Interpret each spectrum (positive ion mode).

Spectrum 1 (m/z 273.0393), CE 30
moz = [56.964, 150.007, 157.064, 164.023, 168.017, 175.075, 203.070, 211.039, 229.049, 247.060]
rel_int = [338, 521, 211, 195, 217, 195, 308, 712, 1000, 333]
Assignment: Tentative composition C14H9O6+. Some main peaks are unassigned, so the spectrum may be mixed.

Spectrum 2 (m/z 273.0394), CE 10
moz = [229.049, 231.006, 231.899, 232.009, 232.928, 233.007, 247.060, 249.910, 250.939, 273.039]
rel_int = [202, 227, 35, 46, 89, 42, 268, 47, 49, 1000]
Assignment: Tentative composition C14H9O6+.

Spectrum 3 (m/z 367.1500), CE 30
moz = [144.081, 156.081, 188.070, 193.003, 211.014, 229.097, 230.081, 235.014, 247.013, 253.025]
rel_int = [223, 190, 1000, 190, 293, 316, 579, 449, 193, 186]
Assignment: [M+H]+ of C17H22N2O7; probably 1-beta-D-Glucopyranosyl-L-tryptophan, NC(Cc1cn(C2OC(CO)C(O)C(O)C2O)c2ccccc12)C(=O)O or a near isomer.
Annotated peaks: 230.081 C13H12NO3+; 229.097 C13H13N2O2+; 188.070 C11H10NO2+; 156.081 C11H10N+; 144.081 C10H10N+

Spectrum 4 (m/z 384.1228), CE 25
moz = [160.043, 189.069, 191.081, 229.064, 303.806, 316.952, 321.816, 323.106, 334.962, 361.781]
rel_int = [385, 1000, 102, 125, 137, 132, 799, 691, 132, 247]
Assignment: Ion C16H22N3O6S+, likely [M+H]+ of C16H21N3O6S; structure open. A better scan would help confirm this.
Annotated peaks: 323.106 C15H19N2O4S+; 229.064 C9H13N2O3S+; 191.081 C10H11N2O2+; 160.043 C6H10NO2S+
Ranked candidates for C16H21N3O6S [M+H]+: amoxicilloic acid, CC1(C)SC(C(NC(=O)C(N)c2ccc(O)cc2)C(=O)O)NC1C(=O)O, p=0.36; CC(C)(S)C(N=CC(NC(=O)C(N)c1ccc(O)cc1)C(=O)O)C(=O)O, p=0.03; not listed, p=0.61

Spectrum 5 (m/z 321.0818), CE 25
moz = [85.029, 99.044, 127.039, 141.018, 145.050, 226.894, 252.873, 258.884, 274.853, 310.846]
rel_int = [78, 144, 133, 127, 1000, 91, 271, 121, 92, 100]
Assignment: Ion C12H17O10+, likely [M+H]+ of C12H16O10; structure open.
Annotated peaks: 145.050 C6H9O4+; 141.018 C6H5O4+; 127.039 C6H7O3+; 99.044 C5H7O2+; 85.029 C4H5O2+

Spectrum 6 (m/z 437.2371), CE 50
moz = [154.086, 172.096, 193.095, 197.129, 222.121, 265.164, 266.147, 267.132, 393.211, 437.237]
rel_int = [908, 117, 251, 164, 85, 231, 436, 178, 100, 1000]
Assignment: Ion C19H34N4NaO6+, likely [M+Na]+ of C19H34N4O6; structure open. Another ion of the same compound would help confirm this.
Annotated peaks: 437.237 precursor; 393.211 C17H30N4NaO5+; 267.132 C11H20N2NaO4+; 266.147 C11H21N3NaO3+; 265.164 C11H22N4NaO2+; 222.121 C9H17N3NaO2+; 197.129 C10H17N2O2+; 193.095 C8H14N2NaO2+; 172.096 C8H14NO3+; 154.086 C8H12NO2+

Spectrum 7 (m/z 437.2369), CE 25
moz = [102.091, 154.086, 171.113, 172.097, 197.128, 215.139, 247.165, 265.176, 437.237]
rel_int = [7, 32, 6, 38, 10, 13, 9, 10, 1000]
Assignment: Ion C19H34N4NaO6+, likely [M+Na]+ of C19H34N4O6; structure open. Another ion of the same compound would help confirm this.
Annotated peaks: 437.237 precursor; 265.176 C11H25N2O5+; 247.165 C11H23N2O4+; 215.139 C10H19N2O3+; 197.128 C10H17N2O2+; 172.097 C8H14NO3+; 171.113 C8H15N2O2+; 154.086 C8H12NO2+; 102.091 C5H12NO+

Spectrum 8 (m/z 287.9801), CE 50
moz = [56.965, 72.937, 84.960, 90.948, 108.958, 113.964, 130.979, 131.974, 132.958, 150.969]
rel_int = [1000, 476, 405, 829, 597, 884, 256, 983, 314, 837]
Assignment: Likely inorganic or metal-containing ion. A better scan would help confirm this.

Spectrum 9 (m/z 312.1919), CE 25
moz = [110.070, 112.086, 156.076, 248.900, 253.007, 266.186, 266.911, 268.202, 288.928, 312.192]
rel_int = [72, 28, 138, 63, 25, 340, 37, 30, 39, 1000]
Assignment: Ion C15H26N3O4+, likely [M+H]+ of C15H25N3O4; structure open.
Annotated peaks: 312.192 precursor; 268.202 C14H26N3O2+; 266.186 C14H24N3O2+; 156.076 C6H10N3O2+; 112.086 C5H10N3+; 110.070 C5H8N3+
Ranked candidates for C15H25N3O4 [M+H]+: CC(C)CCCC(O)CC(=O)NC(Cc1cnc[nH]1)C(=O)O (in silico), p=0.05; CCCC(O)CCCCC(=O)NC(Cc1cnc[nH]1)C(=O)O (in silico), p=0.03; CCCCC(O)C(C)CC(=O)NC(Cc1cnc[nH]1)C(=O)O (in silico), p=0.03; not listed, p=0.89

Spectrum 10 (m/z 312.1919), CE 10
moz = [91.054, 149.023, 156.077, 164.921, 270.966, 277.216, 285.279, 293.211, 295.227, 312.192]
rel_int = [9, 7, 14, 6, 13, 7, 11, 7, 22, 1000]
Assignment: The ion is C15H26N3O4+. A better scan would help confirm this.

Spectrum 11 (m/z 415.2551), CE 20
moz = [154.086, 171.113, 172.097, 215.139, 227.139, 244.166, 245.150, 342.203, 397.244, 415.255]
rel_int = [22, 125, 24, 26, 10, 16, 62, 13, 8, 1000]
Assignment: Ion C19H35N4O6+, likely [M+H]+ of C19H34N4O6; structure open.
Annotated peaks: 415.255 precursor; 397.244 C19H33N4O5+; 342.203 C16H28N3O5+; 245.150 C11H21N2O4+; 244.166 C11H22N3O3+; 227.139 C11H19N2O3+; 215.139 C10H19N2O3+; 172.097 C8H14NO3+; 171.113 C8H15N2O2+; 154.086 C8H12NO2+

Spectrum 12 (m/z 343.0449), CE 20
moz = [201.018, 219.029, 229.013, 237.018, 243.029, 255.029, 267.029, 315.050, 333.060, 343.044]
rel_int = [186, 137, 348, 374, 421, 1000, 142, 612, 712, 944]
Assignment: Tentative composition C17H11O8+.
Annotated peaks: 343.044 precursor; 315.050 C16H11O7+; 243.029 C13H7O5+; 219.029 C11H7O5+

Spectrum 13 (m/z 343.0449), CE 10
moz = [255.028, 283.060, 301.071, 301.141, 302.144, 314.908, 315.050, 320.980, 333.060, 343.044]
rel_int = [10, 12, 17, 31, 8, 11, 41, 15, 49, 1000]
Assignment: Tentative composition C17H11O8+. A better scan would help confirm this.

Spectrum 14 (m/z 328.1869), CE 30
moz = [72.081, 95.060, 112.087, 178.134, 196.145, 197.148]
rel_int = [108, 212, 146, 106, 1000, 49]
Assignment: Ion C15H26N3O5+, likely [M+H]+ of C15H25N3O5; structure open.
Annotated peaks: 196.145 C10H18N3O+; 178.134 C10H16N3+; 112.087 C5H10N3+; 95.060 C5H7N2+; 72.081 C4H10N+

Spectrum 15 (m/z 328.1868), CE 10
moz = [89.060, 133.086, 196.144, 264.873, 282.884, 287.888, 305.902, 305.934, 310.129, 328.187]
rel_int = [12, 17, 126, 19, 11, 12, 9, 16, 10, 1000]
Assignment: Ion C15H26N3O5+, likely [M+H]+ of C15H25N3O5; structure open. A better scan would help confirm this.
Annotated peaks: 328.187 precursor; 196.144 C10H18N3O+; 133.086 C6H13O3+; 89.060 C4H9O2+

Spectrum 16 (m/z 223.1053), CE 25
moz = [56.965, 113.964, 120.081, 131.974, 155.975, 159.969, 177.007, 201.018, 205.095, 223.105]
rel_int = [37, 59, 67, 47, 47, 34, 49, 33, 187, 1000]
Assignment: Tentative composition C9H16N2NaO3+.

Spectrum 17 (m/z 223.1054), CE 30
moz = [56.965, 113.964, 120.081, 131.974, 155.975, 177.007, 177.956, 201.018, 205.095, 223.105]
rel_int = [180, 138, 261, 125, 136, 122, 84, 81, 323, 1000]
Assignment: Tentative composition C9H16N2NaO3+.

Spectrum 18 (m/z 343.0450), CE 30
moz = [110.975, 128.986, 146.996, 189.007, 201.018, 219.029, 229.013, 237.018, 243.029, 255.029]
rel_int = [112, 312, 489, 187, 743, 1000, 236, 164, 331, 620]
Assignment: Tentative composition C17H11O8+. A better scan would help confirm this.
Annotated peaks: 243.029 C13H7O5+; 219.029 C11H7O5+

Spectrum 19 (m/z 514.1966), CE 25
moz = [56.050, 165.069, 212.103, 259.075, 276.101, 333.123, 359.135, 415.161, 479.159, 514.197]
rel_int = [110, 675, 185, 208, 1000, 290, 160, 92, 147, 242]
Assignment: Tentative composition C21H32N5O8S+.
Annotated peaks: 514.197 precursor; 479.159 C21H27N4O7S+; 415.161 C20H23N4O6+; 359.135 C17H19N4O5+; 212.103 C9H14N3O3+; 56.050 C3H6N+

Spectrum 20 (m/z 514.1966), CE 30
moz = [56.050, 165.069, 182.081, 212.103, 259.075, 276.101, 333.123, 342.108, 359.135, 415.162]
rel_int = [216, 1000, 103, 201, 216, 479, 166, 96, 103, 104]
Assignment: Tentative composition C21H32N5O8S+.
Annotated peaks: 415.162 C20H23N4O6+; 359.135 C17H19N4O5+; 342.108 C9H20N5O7S+; 212.103 C9H14N3O3+; 182.081 C9H12NO3+; 56.050 C3H6N+

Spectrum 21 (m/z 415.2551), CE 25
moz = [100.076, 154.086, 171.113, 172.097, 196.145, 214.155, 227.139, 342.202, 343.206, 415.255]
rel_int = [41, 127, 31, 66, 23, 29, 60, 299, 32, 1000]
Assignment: Ion C19H35N4O6+, likely [M+H]+ of C19H34N4O6; structure open.
Annotated peaks: 415.255 precursor; 342.202 C16H28N3O5+; 227.139 C11H19N2O3+; 214.155 C10H20N3O2+; 196.145 C10H18N3O+; 172.097 C8H14NO3+; 171.113 C8H15N2O2+; 154.086 C8H12NO2+; 100.076 C5H10NO+

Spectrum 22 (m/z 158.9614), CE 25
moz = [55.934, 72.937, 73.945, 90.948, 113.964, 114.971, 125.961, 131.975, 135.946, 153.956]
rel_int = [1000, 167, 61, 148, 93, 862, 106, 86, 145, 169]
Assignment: Likely inorganic or metal-containing ion.

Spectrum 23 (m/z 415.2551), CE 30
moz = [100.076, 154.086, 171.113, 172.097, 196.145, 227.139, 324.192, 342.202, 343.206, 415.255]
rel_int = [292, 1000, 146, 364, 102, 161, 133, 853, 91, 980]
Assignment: Ion C19H35N4O6+, likely [M+H]+ of C19H34N4O6; structure open.
Annotated peaks: 415.255 precursor; 342.202 C16H28N3O5+; 324.192 C16H26N3O4+; 227.139 C11H19N2O3+; 196.145 C10H18N3O+; 172.097 C8H14NO3+; 171.113 C8H15N2O2+; 154.086 C8H12NO2+; 100.076 C5H10NO+

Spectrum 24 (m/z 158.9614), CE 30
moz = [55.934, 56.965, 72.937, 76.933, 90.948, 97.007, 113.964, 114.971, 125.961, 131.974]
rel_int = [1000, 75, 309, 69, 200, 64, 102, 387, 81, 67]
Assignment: Likely inorganic or metal-containing ion.

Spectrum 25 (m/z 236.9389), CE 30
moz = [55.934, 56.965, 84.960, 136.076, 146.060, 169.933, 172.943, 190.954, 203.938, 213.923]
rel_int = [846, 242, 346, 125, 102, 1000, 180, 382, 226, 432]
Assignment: Likely inorganic or metal-containing ion.

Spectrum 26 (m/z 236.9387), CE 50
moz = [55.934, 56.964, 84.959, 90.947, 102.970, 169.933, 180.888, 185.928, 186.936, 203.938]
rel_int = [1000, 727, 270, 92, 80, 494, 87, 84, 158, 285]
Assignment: Likely inorganic or metal-containing ion.

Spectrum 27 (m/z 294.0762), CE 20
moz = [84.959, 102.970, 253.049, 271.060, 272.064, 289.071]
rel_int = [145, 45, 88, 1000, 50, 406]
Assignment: Likely calcium adduct ion: CaC11H19O5Na+.

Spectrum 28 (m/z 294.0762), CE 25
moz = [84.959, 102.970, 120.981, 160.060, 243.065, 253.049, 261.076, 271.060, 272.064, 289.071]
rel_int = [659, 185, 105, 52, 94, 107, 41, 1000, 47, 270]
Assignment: Likely calcium adduct ion: CaC11H19O5Na+.

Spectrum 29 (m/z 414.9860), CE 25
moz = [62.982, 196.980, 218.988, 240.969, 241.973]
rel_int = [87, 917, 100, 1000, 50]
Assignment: Likely inorganic or metal-containing ion.

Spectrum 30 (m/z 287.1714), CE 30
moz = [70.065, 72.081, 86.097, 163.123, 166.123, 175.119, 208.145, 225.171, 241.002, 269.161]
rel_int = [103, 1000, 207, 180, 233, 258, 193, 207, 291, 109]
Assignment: Tentative composition C12H23N4O4+.
Annotated peaks: 269.161 C12H21N4O3+; 225.171 C11H21N4O+; 208.145 C11H18N3O+; 175.119 C6H15N4O2+; 166.123 C10H16NO+; 163.123 C10H15N2+; 86.097 C5H12N+; 72.081 C4H10N+; 70.065 C4H8N+

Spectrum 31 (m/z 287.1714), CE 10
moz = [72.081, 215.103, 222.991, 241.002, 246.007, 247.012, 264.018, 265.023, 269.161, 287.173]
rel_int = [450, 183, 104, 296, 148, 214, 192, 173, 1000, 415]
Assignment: Tentative composition C12H23N4O4+. A better scan would help confirm this.
Annotated peaks: 287.173 precursor; 269.161 C12H21N4O3+; 215.103 C9H15N2O4+; 72.081 C4H10N+

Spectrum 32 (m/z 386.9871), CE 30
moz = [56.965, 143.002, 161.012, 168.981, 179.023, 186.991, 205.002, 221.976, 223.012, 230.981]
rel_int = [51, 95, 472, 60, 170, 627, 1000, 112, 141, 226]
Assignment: Likely metal adduct ion.

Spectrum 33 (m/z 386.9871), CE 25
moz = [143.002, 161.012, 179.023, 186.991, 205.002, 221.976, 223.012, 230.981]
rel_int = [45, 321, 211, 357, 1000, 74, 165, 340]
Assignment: Likely metal adduct ion.

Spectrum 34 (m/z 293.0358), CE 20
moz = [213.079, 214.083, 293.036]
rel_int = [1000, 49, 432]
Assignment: Tentative composition C10H14ClN2O4S+.
Annotated peaks: 293.036 precursor; 213.079 C10H14ClN2O+
Ranked candidates for C10H13ClN2O4S [M+H]+: O=S(=O)(O)Oc1cc(N2CCNCC2)ccc1Cl (in silico), p=0.07; O=S(=O)(O)Oc1ccc(N2CCNCC2)cc1Cl (in silico), p=0.06; not listed, p=0.87

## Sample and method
Study organism: Homo sapiens
Dataset: Recurrent unidentified spectra of human plasma (consensus spectra)
